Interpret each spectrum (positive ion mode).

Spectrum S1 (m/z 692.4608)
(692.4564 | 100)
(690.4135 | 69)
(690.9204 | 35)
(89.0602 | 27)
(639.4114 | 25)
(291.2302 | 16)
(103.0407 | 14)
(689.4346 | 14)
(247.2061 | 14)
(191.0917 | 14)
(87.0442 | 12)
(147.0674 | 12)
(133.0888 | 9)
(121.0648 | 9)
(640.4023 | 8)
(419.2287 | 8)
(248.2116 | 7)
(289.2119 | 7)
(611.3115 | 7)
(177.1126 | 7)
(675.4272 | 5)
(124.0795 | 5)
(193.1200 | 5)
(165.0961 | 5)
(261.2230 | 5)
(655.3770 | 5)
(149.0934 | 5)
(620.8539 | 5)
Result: Tentative composition C35H66NO12+. A better scan would help confirm this. Eluted at 6.5 min.

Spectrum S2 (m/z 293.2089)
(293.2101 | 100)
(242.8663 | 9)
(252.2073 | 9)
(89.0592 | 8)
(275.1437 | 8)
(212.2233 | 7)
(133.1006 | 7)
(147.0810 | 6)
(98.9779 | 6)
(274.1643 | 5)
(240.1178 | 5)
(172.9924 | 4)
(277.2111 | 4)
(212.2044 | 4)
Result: Composition C16H30NaO3+; not identified further. This ion alone may not settle the call. Eluted at 6.1 min.

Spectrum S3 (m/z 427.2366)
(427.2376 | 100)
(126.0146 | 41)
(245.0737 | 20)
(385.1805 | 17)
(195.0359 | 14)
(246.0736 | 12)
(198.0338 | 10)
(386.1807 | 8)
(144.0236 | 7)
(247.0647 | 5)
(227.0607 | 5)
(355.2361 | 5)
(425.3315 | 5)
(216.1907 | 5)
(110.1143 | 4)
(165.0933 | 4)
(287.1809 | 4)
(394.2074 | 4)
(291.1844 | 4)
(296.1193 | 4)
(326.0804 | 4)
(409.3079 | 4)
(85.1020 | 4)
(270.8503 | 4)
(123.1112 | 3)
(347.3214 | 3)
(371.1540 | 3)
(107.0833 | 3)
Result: Fragments with one fitting formula: 85.1020 C6H13+. Formula: undetermined. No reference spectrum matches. Eluted at 6.1 min.

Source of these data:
Organism or sample type: Homo sapiens
MS platform: maXis
Preparation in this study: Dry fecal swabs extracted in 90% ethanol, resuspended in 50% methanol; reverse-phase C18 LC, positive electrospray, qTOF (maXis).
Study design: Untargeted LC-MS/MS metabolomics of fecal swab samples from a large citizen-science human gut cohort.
Clinical group: unhealthy (not otherwise specified)
Extract: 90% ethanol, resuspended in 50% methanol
Material: feces
Title: AmericanGut3K dataset
Keywords: Fecal
